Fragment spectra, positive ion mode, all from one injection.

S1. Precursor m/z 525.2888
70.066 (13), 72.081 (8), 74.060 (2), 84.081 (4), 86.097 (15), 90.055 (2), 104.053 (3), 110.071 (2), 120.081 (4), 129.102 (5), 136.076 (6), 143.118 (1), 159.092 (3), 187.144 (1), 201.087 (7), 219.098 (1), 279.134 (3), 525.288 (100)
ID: Low-mass fragments fit 159.092 C10H11N2+, 120.081 C8H10N+, 90.055 C3H8NO2+, 86.097 C5H12N+, 84.081 C5H10N+, 74.060 C3H8NO+, 72.081 C4H10N+, 70.066 C4H8N+. Retention 141 s.

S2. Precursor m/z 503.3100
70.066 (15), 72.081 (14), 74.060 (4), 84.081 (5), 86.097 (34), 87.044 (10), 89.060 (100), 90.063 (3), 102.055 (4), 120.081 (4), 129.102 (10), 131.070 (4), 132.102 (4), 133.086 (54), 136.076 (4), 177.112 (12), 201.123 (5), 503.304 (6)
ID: Candidate ion formulas, none certain: C28H43N2O6+ (score 0.11, explains 92%). Low-mass fragments fit 89.060 C4H9O2+, 87.044 C4H7O2+, 86.097 C5H12N+, 72.081 C4H10N+, 70.066 C4H8N+. Retention 141 s.

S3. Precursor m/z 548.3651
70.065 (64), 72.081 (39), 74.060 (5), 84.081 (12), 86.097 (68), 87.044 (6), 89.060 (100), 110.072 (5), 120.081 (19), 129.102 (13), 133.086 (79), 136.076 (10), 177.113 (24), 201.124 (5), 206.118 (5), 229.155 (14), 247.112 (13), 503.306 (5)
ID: Ion formula probably C24H54NO12+. Estimated probability 0.66. Retention 142 s.
Fragment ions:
- 70.065 C4H8N+
- 72.081 C4H10N+
- 74.060 C3H8NO+
- 84.081 C5H10N+
- 86.097 C5H12N+
- 87.044 C4H7O2+
- 89.060 C4H9O2+
- 120.081 C8H10N+
- 133.086 C6H13O3+
- 136.076 C8H10NO+
- 177.113 C8H17O4+
- 206.118 C12H16NO2+
- 247.112 C18H15O+
- 503.306 C22H47O12+

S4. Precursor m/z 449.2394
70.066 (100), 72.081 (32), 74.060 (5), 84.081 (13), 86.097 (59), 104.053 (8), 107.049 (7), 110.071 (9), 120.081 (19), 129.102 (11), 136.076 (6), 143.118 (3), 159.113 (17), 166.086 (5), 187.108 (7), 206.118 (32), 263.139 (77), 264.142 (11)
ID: C22H33N4O6+; most likely C22H32N4O6 as [M+H]+. No structure assigned. Estimated probability 0.88. Retention 142 s.
Fragment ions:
- 70.066 C4H8N+
- 72.081 C4H10N+
- 74.060 C3H8NO+
- 84.081 C5H10N+
- 86.097 C5H12N+
- 107.049 C7H7O+
- 110.071 C5H8N3+
- 120.081 C8H10N+
- 129.102 C6H13N2O+
- 136.076 C8H10NO+
- 159.113 C7H15N2O2+
- 166.086 C9H12NO2+
- 187.108 C8H15N2O3+
- 206.118 C12H16NO2+
- 263.139 C14H19N2O3+
Possible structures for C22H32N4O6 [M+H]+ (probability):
- CC(C)C(NC(=O)C(N)CO)C(=O)N1CCCC1C(=O)NC(Cc1ccccc1)C(=O)O (in silico) 0.22
- something else 0.78

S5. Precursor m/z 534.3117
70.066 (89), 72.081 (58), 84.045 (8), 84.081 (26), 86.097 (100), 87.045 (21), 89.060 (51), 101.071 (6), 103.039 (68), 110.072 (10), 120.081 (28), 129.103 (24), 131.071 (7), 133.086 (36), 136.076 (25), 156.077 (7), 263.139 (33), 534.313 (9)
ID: Ion formula probably C22H48NO13+. Estimated probability 0.54. Retention 143 s.
Fragment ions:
- 87.045 C4H7O2+
- 89.060 C4H9O2+
- 103.039 C4H7O3+
- 131.071 C6H11O3+
- 133.086 C6H13O3+
- 534.313 C22H48NO13+ precursor

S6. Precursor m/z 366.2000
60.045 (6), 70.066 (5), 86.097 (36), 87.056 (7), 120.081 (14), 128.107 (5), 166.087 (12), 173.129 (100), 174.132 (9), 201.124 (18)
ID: [M+H]+ of C18H27N3O5; a weak lead is Ser-Leu-Phe, CC(C)CC(NC(=O)C(N)CO)C(=O)NC(Cc1ccccc1)C(=O)O or something close to it. Class: Polypeptides. Estimated probability 0.53. Retention 143 s.
Fragment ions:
- 60.045 C2H6NO+
- 70.066 C4H8N+
- 86.097 C5H12N+
- 87.056 C3H7N2O+
- 120.081 C8H10N+
- 128.107 C7H14NO+
- 166.087 C9H12NO2+
- 173.129 C8H17N2O2+
- 201.124 C9H17N2O3+
Possible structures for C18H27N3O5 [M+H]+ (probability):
- Ser-Leu-Phe, CC(C)CC(NC(=O)C(N)CO)C(=O)NC(Cc1ccccc1)C(=O)O 0.26
- Ser-Ile-Phe, CCC(C)C(NC(=O)C(N)CO)C(=O)NC(Cc1ccccc1)C(=O)O 0.07
- something else 0.67

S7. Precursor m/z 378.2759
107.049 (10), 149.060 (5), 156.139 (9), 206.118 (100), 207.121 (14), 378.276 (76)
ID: C21H36N3O3+; most likely C21H35N3O3 as [M+H]+. No structure assigned. Class: Phenols. Estimated probability 0.84. Retention 144 s.
Fragment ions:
- 107.049 C7H7O+
- 149.060 C9H9O2+
- 156.139 C9H18NO+
- 206.118 C12H16NO2+
- 378.276 C21H36N3O3+ precursor
Possible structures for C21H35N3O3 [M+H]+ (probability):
- CCCCC(=O)NCCCCNCCCNC(=O)CCc1ccc(O)cc1 (in silico) 0.14
- something else 0.86

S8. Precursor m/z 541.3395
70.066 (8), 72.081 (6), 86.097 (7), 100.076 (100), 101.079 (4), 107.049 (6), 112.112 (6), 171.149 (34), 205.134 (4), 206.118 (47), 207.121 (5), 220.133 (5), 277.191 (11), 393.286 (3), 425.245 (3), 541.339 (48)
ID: C30H45N4O5+; most likely C30H44N4O5 as [M+H]+. No structure assigned. Class: Phenols. Estimated probability 0.84. Retention 144 s.
Fragment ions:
- 70.066 C4H8N+
- 72.081 C4H10N+
- 86.097 C5H12N+
- 100.076 C5H10NO+
- 107.049 C7H7O+
- 112.112 C7H14N+
- 171.149 C9H19N2O+
- 205.134 C12H17N2O+
- 206.118 C12H16NO2+
- 220.133 C13H18NO2+
- 277.191 C16H25N2O2+
- 541.339 C30H45N4O5+ precursor
Possible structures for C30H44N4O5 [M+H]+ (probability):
- CC(=O)NCCCNCCCCN(CCCNC(=O)CCc1ccc(O)cc1)C(=O)CCc1ccc(O)cc1 (in silico) 0.20
- something else 0.80

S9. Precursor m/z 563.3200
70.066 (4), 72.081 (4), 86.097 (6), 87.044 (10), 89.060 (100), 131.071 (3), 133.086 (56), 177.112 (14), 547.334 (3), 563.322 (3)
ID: C30H44N4NaO5+; most likely C30H44N4O5 as [M+Na]+. No structure assigned. Class: Phenols. This ion alone may not settle the call. Estimated probability 0.78. Retention 144 s.
Fragment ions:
- 70.066 C4H8N+
- 86.097 C5H12N+
- 87.044 C4H7O2+
- 563.322 C30H44N4NaO5+ precursor

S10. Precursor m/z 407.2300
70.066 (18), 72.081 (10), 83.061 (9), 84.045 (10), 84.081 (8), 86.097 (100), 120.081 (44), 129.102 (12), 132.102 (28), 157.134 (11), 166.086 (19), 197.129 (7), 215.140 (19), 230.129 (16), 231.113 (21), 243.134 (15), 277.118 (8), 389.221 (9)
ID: [M+H]+ of C20H30N4O5; a weak lead is Gln-Leu-Phe, CC(C)CC(NC(=O)C(N)CCC(N)=O)C(=O)NC(Cc1ccccc1)C(=O)O or something close to it. Class: Polypeptides. Estimated probability 0.52. Retention 144 s.
Fragment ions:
- 70.066 C4H8N+
- 72.081 C4H10N+
- 83.061 C4H7N2+
- 84.045 C4H6NO+
- 84.081 C5H10N+
- 86.097 C5H12N+
- 120.081 C8H10N+
- 129.102 C6H13N2O+
- 132.102 C6H14NO2+
- 157.134 C8H17N2O+
- 166.086 C9H12NO2+
- 197.129 C10H17N2O2+
- 215.140 C10H19N2O3+
- 230.129 C13H16N3O+
- 231.113 C13H15N2O2+
- 243.134 C11H19N2O4+
- 277.118 C14H17N2O4+
- 389.221 C20H29N4O4+

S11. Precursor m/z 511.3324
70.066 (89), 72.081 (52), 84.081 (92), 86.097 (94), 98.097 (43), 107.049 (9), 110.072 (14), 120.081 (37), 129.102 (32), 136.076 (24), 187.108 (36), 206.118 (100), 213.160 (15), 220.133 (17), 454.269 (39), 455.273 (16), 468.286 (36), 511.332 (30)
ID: [M+H]+ of C34H42N2O2, probably Ridaifen-B, CCC(=C(c1ccc(OCCN2CCCC2)cc1)c1ccc(OCCN2CCCC2)cc1)c1ccccc1. Estimated probability 0.72. Retention 145 s.
Fragment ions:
- 70.066 C4H8N+ pyrrolinium (proline/pyrrolidine immonium)
- 72.081 C4H10N+ (piece *N1CCCC1)
- 84.081 C5H10N+ (piece *CN1CCCC1)
- 86.097 C5H12N+ (piece *CN1CCCC1)
- 98.097 C6H12N+ (piece *CCN1CCCC1)
- 107.049 C7H7O+
- 120.081 C8H10N+
- 129.102 C6H13N2O+
- 136.076 C8H10NO+
- 206.118 C12H16NO2+
- 213.160 C11H21N2O2+
- 220.133 C13H18NO2+
- 511.332 C34H43N2O2+ precursor
Possible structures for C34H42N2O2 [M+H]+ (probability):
- Ridaifen-B, CCC(=C(c1ccc(OCCN2CCCC2)cc1)c1ccc(OCCN2CCCC2)cc1)c1ccccc1 0.72
- something else 0.28

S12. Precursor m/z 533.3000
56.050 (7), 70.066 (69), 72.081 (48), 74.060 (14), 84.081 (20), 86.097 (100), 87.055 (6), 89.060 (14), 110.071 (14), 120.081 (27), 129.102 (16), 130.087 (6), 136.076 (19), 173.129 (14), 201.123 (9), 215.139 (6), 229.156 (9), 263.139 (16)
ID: Low-mass fragments fit 120.081 C8H10N+, 89.060 C4H9O2+, 87.055 C3H7N2O+, 86.097 C5H12N+, 84.081 C5H10N+, 74.060 C3H8NO+, 72.081 C4H10N+, 70.066 C4H8N+, 56.050 C3H6N+. Retention 145 s.

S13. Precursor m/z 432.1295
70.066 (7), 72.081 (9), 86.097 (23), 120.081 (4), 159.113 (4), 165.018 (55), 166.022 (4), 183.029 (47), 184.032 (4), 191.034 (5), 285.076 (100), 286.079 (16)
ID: Low-mass fragments fit 86.097 C5H12N+, 72.081 C4H10N+, 70.066 C4H8N+. Retention 145 s.

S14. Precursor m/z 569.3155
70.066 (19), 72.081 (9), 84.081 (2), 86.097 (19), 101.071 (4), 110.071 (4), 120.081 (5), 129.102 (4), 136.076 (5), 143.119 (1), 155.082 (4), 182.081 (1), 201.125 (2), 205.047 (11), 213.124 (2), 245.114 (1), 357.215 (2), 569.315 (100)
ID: Low-mass fragments fit 143.119 C7H15N2O+, 120.081 C8H10N+, 101.071 C4H9N2O+, 86.097 C5H12N+, 84.081 C5H10N+, 72.081 C4H10N+, 70.066 C4H8N+. Retention 146 s.

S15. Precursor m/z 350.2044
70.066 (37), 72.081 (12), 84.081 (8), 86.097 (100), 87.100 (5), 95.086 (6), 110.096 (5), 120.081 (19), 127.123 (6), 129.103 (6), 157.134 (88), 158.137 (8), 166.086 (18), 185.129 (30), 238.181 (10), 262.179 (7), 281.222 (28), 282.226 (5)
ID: C18H28N3O4+; most likely C18H27N3O4 as [M+H]+. No structure assigned. Class: Polypeptides. Estimated probability 0.96. Retention 146 s.
Fragment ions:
- 70.066 C4H8N+
- 72.081 C4H10N+
- 84.081 C5H10N+
- 86.097 C5H12N+
- 95.086 C7H11+
- 110.096 C7H12N+
- 120.081 C8H10N+
- 127.123 C7H15N2+
- 129.103 C6H13N2O+
- 157.134 C8H17N2O+
- 166.086 C9H12NO2+
- 185.129 C9H17N2O2+
- 238.181 C14H24NO2+
- 262.179 C16H24NO2+
Possible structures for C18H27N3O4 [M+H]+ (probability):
- Ala-Ile-Phe, CCC(C)C(NC(=O)C(C)N)C(=O)NC(Cc1ccccc1)C(=O)O 0.08
- Leu-Ala-Phe, CC(C)CC(N)C(=O)NC(C)C(=O)NC(Cc1ccccc1)C(=O)O 0.05
- something else 0.87

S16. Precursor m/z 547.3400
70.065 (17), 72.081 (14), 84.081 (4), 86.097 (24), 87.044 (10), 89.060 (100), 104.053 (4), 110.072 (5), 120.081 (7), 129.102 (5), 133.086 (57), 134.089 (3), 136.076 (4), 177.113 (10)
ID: Candidate ion formulas, none certain: C27H51N2O7S+ (score 0.42, explains 95%). Low-mass fragments fit 120.081 C8H10N+, 89.060 C4H9O2+, 87.044 C4H7O2+, 86.097 C5H12N+, 72.081 C4H10N+, 70.065 C4H8N+. Retention 146 s.

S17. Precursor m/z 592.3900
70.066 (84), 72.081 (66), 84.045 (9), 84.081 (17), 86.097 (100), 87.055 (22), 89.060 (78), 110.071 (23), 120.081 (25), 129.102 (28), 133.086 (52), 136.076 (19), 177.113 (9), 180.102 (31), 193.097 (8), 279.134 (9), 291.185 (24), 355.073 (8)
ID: Ion formula probably C26H58NO13+. Class: Organooxygen compounds. This scan alone may not settle the call. Estimated probability 0.76. Retention 147 s.
Fragment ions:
- 89.060 C4H9O2+
- 133.086 C6H13O3+
- 177.113 C8H17O4+
- 180.102 C10H14NO2+
- 291.185 C17H25NO3+•

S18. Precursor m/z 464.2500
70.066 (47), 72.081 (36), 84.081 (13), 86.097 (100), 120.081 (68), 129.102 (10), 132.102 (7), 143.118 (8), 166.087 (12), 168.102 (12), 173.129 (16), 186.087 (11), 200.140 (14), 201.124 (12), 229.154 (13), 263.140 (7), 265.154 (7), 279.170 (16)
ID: Ion formula probably C22H34N5O6+. The call may need more than this one scan. Estimated probability 0.64. Retention 147 s.
Fragment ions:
- 70.066 C4H8N+
- 72.081 C4H10N+
- 84.081 C5H10N+
- 86.097 C5H12N+
- 120.081 C8H10N+
- 129.102 C6H13N2O+
- 132.102 C6H14NO2+
- 143.118 C7H15N2O+
- 166.087 C9H12NO2+
- 168.102 C9H14NO2+
- 173.129 C8H17N2O2+
- 186.087 C7H12N3O3+
- 200.140 C9H18N3O2+
- 201.124 C9H17N2O3+
- 229.154 C11H21N2O3+
- 263.140 C14H19N2O3+
- 265.154 C14H21N2O3+
- 279.170 C15H23N2O3+
Possible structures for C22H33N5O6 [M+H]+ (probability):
- NCC(=O)N1CCCC1C(=O)N1CCCC1C(=O)N1CCCC1C(=O)N1CCCC1C(=O)O 0.39
- something else 0.61

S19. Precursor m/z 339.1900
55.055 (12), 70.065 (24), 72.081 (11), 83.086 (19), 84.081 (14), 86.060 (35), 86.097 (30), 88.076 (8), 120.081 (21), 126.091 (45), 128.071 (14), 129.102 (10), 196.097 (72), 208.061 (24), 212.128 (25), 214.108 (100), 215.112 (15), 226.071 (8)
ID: Candidate ion formulas, none certain: C17H27N2O5+ (score 0.71, explains 93%). Assuming C17H27N2O5+: main product ions: 226.071 C10H12NO5+, 214.108 C10H16NO4+, 212.128 C11H18NO3+, 208.061 C10H10NO4+, 196.097 C10H14NO3+, 129.102 C6H13N2O+, 128.071 C6H10NO2+, 126.091 C7H12NO+, 120.081 C8H10N+, 88.076 C4H10NO+, 86.097 C5H12N+, 86.060 C4H8NO+, 84.081 C5H10N+, 83.086 C6H11+, 72.081 C4H10N+, 70.065 C4H8N+, 55.055 C4H7+. Retention 148 s.

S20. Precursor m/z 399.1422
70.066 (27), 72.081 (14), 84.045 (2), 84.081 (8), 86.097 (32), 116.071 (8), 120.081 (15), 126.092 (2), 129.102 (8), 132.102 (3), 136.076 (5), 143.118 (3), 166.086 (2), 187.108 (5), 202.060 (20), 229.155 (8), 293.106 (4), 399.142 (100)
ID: Low-mass fragments fit 120.081 C8H10N+, 116.071 C5H10NO2+, 86.097 C5H12N+, 84.081 C5H10N+, 84.045 C4H6NO+, 72.081 C4H10N+, 70.066 C4H8N+. Retention 149 s.

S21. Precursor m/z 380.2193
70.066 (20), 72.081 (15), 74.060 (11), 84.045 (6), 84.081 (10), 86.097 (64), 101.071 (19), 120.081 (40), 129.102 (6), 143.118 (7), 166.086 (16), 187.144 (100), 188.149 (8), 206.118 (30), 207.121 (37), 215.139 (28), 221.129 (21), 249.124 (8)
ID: [M+H]+ of C19H29N3O5; a weak lead is Thr-Ile-Phe, CCC(C)C(NC(=O)C(N)C(C)O)C(=O)NC(Cc1ccccc1)C(=O)O or something close to it. Estimated probability 0.52. Retention 149 s.
Fragment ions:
- 70.066 C4H8N+
- 72.081 C4H10N+
- 74.060 C3H8NO+
- 84.045 C4H6NO+
- 84.081 C5H10N+
- 86.097 C5H12N+
- 101.071 C4H9N2O+
- 120.081 C8H10N+
- 129.102 C6H13N2O+
- 143.118 C7H15N2O+
- 166.086 C9H12NO2+
- 187.144 C9H19N2O2+
- 206.118 C12H16NO2+
- 215.139 C10H19N2O3+
- 221.129 C12H17N2O2+
- 249.124 C13H17N2O3+
Possible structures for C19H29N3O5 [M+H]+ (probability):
- Thr-Ile-Phe, CCC(C)C(NC(=O)C(N)C(C)O)C(=O)NC(Cc1ccccc1)C(=O)O 0.44
- Thr-Leu-Phe, CC(C)CC(NC(=O)C(N)C(C)O)C(=O)NC(Cc1ccccc1)C(=O)O 0.07
- something else 0.49

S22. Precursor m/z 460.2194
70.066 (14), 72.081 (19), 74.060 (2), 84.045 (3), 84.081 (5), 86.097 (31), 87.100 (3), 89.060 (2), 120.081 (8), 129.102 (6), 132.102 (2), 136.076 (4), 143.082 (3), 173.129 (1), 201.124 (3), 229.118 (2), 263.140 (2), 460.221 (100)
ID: Ion formula probably C25H31N3NaO4+. This scan alone may not settle the call. Estimated probability 0.80. Retention 149 s.
Fragment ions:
- 70.066 C4H8N+
- 72.081 C4H10N+
- 74.060 C3H8NO+
- 84.045 C4H6NO+
- 84.081 C5H10N+
- 86.097 C5H12N+
- 120.081 C8H10N+
- 129.102 C6H13N2O+
- 132.102 C6H14NO2+
- 136.076 C8H10NO+
- 143.082 C6H11N2O2+
- 460.221 C25H31N3NaO4+ precursor
Possible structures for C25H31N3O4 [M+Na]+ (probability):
- Dicoumaroyl Spermidine, O=C(C=Cc1ccc(O)cc1)NCCCCNCCCNC(=O)C=Cc1ccc(O)cc1 0.10
- O=C1CC(c2ccc(O)cc2)NCCCN(C(=O)C=Cc2ccc(O)cc2)CCCCN1 0.09
- Lunarine, O=C1CCC23C=CC(=O)NCCCCNCCCNC(=O)C=Cc4ccc(c2c4)OC3C1 0.06
- something else 0.75

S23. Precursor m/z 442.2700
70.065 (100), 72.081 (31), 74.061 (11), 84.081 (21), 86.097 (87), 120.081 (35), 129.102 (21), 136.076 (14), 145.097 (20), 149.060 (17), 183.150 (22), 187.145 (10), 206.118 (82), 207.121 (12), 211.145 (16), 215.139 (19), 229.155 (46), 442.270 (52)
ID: Candidate ion formulas, none certain: C25H36N3O4+ (score 0.24, explains 100%). Low-mass fragments fit 145.097 C6H13N2O2+, 120.081 C8H10N+, 86.097 C5H12N+, 84.081 C5H10N+, 74.061 C3H8NO+, 72.081 C4H10N+, 70.065 C4H8N+. Retention 150 s.

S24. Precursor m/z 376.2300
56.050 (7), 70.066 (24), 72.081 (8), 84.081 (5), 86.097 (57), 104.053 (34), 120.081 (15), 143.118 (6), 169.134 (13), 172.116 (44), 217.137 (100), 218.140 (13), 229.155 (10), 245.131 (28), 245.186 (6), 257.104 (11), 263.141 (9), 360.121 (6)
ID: Low-mass fragments fit 120.081 C8H10N+, 86.097 C5H12N+, 84.081 C5H10N+, 72.081 C4H10N+, 70.066 C4H8N+, 56.050 C3H6N+. Retention 151 s.

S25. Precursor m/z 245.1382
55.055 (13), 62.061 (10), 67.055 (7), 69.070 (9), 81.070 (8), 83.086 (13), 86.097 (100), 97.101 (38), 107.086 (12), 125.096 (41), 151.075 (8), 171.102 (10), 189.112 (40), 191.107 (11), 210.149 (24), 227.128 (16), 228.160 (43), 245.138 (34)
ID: Neutral losses: H2O to 227.128, 3 H2O to 191.107, C6H10O5 to 83.086. Low-mass fragments fit 107.086 C8H11+, 97.101 C7H13+, 86.097 C5H12N+, 83.086 C6H11+, 81.070 C6H9+, 69.070 C5H9+, 67.055 C5H7+, 62.061 C2H8NO+, 55.055 C4H7+. Retention 151 s.

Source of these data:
Organism: Rattus norvegicus
Mass spectrometer: Q Exactive
Preparation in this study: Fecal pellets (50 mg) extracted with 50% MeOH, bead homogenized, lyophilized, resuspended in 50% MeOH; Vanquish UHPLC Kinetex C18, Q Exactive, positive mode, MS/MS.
Material: feces
Data set: ONR RatStudy
Keywords: Sleep Deprivation
Accession: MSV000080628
